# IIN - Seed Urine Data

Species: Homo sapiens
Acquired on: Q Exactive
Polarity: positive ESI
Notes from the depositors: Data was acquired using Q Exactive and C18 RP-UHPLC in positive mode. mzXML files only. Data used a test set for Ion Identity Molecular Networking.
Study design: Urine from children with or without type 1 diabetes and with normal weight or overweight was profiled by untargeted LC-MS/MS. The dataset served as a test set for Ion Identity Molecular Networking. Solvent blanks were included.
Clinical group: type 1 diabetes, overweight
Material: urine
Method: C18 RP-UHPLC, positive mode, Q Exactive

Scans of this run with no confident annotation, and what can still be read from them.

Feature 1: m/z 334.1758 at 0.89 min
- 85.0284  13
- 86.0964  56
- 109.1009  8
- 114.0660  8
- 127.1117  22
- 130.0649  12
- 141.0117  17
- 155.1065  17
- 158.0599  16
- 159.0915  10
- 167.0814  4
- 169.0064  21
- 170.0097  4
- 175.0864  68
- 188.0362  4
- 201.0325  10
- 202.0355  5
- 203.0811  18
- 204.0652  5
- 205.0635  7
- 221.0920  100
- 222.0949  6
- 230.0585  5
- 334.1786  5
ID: Reads as calcium adduct ion (CaC11H31N2O5Na+).

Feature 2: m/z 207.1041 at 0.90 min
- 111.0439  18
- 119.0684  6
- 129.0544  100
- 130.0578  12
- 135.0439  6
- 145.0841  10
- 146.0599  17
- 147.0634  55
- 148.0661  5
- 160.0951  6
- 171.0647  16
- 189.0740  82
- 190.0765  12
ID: No formula scored well. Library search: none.

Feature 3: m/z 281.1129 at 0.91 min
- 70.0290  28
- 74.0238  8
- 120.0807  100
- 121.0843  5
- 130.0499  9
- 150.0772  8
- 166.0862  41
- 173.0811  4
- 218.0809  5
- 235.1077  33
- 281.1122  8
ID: Tentatively beta-aspartyl-phenylalanine, NC(CC(=O)NC(Cc1ccccc1)C(=O)O)C(=O)O (C13H16N2O5, [M+H]+).
Ranked candidates for C13H16N2O5 [M+H]+: beta-aspartyl-phenylalanine, NC(CC(=O)NC(Cc1ccccc1)C(=O)O)C(=O)O, p=0.61; Asp-Phe, NC(CC(=O)O)C(=O)NC(Cc1ccccc1)C(=O)O, p=0.05; other, p=0.34
Fragment ions: 281.1122 C13H17N2O5+ precursor; 235.1077 C12H15N2O3+; 218.0809 C12H12NO3+; 173.0811 C8H13O4+; 166.0862 C9H12NO2+; 130.0499 C5H8NO3+; 120.0807 C8H10N+; 74.0238 C2H4NO2+; 70.0290 C3H4NO+

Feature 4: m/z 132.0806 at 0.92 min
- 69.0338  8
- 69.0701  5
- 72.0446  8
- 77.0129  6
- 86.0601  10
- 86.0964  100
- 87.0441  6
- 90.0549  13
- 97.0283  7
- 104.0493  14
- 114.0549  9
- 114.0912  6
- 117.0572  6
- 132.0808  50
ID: Ion formula probably C9H10N+.

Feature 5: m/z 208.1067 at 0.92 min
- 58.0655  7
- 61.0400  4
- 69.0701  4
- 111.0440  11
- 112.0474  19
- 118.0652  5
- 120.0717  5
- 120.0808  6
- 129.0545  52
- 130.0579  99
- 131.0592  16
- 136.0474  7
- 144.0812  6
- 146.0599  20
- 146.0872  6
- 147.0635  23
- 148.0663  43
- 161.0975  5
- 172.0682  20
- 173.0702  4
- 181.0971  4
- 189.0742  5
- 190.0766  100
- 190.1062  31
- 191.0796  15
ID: Small ions: 129.0545 C6H9O3+, 120.0808 C8H10N+, 118.0652 C8H8N+, 111.0440 C6H7O2+, 58.0655 C3H8N+. No formula scored well. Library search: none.

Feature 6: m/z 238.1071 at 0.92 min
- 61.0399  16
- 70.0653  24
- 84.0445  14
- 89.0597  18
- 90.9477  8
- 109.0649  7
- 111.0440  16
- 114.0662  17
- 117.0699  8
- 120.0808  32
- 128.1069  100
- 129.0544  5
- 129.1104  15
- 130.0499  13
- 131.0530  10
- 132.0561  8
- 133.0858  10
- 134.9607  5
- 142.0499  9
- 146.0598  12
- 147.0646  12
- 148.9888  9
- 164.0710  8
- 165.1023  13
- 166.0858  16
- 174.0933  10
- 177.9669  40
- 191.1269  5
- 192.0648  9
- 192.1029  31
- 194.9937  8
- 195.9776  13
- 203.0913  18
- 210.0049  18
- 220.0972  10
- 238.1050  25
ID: Likely formula C12H15NO4 ([M+H]+, ion C12H16NO4+).

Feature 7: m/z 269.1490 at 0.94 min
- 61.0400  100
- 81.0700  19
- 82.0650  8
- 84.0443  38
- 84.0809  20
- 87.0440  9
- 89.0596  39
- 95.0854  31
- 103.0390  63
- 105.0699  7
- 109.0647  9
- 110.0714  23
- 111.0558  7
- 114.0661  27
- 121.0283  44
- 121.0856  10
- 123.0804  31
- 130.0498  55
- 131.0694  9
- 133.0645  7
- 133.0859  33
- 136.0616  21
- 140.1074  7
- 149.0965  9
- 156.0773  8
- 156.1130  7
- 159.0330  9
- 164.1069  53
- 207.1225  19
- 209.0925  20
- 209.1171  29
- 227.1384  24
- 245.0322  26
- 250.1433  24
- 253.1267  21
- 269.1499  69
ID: Likely formula C13H20N2O4 ([M+H]+, ion C13H21N2O4+). Class: Carboxylic acids and derivatives.
Fragment ions: 269.1499 C13H21N2O4+ precursor; 227.1384 C11H19N2O3+; 209.1171 C12H17O3+; 209.0925 C10H13N2O3+; 164.1069 C10H14NO+; 149.0965 C10H13O+; 140.1074 C8H14NO+; 133.0859 C6H13O3+; 133.0645 C9H9O+; 131.0694 C6H11O3+; 130.0498 C5H8NO3+; 123.0804 C8H11O+; 121.0856 C5H13O3+; 121.0283 C7H5O2+; 111.0558 C5H7N2O+; 109.0647 C7H9O+; 105.0699 C8H9+; 103.0390 C4H7O3+; 95.0854 C7H11+; 89.0596 C4H9O2+; 87.0440 C4H7O2+; 84.0809 C5H10N+; 84.0443 C4H6NO+; 82.0650 C5H8N+; 81.0700 C6H9+

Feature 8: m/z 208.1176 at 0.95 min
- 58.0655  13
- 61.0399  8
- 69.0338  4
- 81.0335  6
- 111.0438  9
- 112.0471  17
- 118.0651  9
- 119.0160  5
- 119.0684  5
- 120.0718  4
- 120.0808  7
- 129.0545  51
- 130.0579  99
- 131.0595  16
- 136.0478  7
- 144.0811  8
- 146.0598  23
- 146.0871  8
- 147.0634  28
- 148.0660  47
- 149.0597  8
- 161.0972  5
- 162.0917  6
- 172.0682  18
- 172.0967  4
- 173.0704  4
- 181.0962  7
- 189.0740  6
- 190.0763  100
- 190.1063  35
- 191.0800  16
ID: Composition C8H18NO5+; not identified further. Another ion of the same compound would help confirm this. Much of the strong signal is not assigned to this ion.

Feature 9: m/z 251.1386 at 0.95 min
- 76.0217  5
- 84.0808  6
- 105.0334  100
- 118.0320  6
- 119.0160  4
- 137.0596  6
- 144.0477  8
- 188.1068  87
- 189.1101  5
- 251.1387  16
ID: Likely 2-amino-6-(phenylformamido)hexanoic acid, NC(CCCCNC(=O)c1ccccc1)C(=O)O (C13H18N2O3, [M+H]+). Class: Carboxylic acids and derivatives.
Ranked candidates for C13H18N2O3 [M+H]+: 2-amino-6-(phenylformamido)hexanoic acid, NC(CCCCNC(=O)c1ccccc1)C(=O)O, p=0.72; 6-amino-2-benzamidohexanoic acid, NCCCCC(NC(=O)c1ccccc1)C(=O)O, p=0.05; other, p=0.23
Fragment ions: 251.1387 C13H19N2O3+ precursor; 188.1068 C12H14NO+; 137.0596 C8H9O2+; 105.0334 C7H5O+ benzoyl; 84.0808 C5H10N+

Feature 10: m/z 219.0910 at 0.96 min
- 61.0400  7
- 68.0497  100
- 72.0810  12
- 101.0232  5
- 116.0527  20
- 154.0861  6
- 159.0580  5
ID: Small ions: 154.0861 C8H12NO2+, 72.0810 C4H10N+, 68.0497 C4H6N+. Formula candidates: C15H11N2+, score 0.16. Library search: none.

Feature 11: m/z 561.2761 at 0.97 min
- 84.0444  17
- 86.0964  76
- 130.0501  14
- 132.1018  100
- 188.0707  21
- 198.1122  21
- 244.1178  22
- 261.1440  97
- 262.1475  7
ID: Small ions: 132.1018 C6H14NO2+, 130.0501 C5H8NO3+, 86.0964 C5H12N+, 84.0444 C4H6NO+. No formula scored well. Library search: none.

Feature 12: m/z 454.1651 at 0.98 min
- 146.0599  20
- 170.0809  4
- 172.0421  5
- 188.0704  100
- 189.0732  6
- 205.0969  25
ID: Ion formula probably C19H25N4O9+. The selected precursor is its M+1 isotope peak.

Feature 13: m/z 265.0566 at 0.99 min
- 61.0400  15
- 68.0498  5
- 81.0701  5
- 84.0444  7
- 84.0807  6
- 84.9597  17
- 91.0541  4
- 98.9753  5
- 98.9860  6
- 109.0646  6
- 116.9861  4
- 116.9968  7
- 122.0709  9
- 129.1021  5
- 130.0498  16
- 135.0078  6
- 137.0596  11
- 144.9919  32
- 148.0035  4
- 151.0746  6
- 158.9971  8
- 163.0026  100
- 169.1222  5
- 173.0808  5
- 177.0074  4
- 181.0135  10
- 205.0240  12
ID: Small ions: 173.0808 C8H13O4+, 130.0498 C5H8NO3+, 122.0709 C6H8N3+, 109.0646 C7H9O+, 84.0807 C5H10N+, 84.0444 C4H6NO+, 68.0498 C4H6N+. No formula scored well. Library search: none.

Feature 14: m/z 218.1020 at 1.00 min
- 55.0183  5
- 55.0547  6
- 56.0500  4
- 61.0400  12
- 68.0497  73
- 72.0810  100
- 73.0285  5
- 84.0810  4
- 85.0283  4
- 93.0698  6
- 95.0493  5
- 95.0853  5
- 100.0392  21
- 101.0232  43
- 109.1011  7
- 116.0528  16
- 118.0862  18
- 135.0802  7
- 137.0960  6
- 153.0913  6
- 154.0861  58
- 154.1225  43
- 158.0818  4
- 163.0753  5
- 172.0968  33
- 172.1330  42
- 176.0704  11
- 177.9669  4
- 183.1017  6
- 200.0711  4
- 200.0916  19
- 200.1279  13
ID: Tentatively 2-(3-carboxypropanoylamino)-3-methylbutanoic acid, CC(C)C(NC(=O)CCC(=O)O)C(=O)O (C9H15NO5, [M+H]+). Class: Carboxylic acids and derivatives.
Ranked candidates for C9H15NO5 [M+H]+: 2-(3-carboxypropanoylamino)-3-methylbutanoic acid, CC(C)C(NC(=O)CCC(=O)O)C(=O)O, p=0.68; N-(3-carboxypropanoyl)-norvaline, CCCC(NC(=O)CCC(=O)O)C(=O)O, p=0.04; other, p=0.28
Fragment ions: 200.0916 C9H14NO4+; 172.0968 C8H14NO3+; 158.0818 C7H12NO3+; 154.0861 C8H12NO2+; 118.0862 C5H12NO2+; 109.1011 C8H13+; 101.0232 C4H5O3+; 100.0392 C4H6NO2+; 95.0853 C7H11+; 95.0493 C6H7O+; 93.0698 C7H9+; 85.0283 C4H5O2+; 84.0810 C5H10N+; 73.0285 C3H5O2+; 72.0810 C4H10N+; 68.0497 C4H6N+; 56.0500 C3H6N+; 55.0547 C4H7+; 55.0183 C3H3O+

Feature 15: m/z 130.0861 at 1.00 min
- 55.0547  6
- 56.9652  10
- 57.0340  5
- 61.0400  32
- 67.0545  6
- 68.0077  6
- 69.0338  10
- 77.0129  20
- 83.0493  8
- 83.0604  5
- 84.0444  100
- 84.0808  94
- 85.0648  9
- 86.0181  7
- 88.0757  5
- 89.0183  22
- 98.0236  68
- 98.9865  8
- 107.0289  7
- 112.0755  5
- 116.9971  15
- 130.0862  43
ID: Likely formula C6H11NO2 ([M+H]+, ion C6H12NO2+).
Fragment ions: 130.0862 C6H12NO2+ precursor; 112.0755 C6H10NO+; 88.0757 C4H10NO+; 85.0648 C5H9O+; 84.0808 C5H10N+; 84.0444 C4H6NO+; 83.0493 C5H7O+; 69.0338 C4H5O+; 67.0545 C5H7+; 57.0340 C3H5O+; 55.0547 C4H7+

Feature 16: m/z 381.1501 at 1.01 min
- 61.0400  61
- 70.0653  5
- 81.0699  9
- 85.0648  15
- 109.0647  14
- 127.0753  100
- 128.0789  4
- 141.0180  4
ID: Formula candidates: C14H25N2O10+, score 0.70. The first would be C14H24N2O10 as [M+H]+. Assuming C14H25N2O10+: main product ions: 141.0180 C6H5O4+, 127.0753 C7H11O2+, 109.0647 C7H9O+, 85.0648 C5H9O+, 81.0699 C6H9+, 70.0653 C4H8N+. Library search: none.
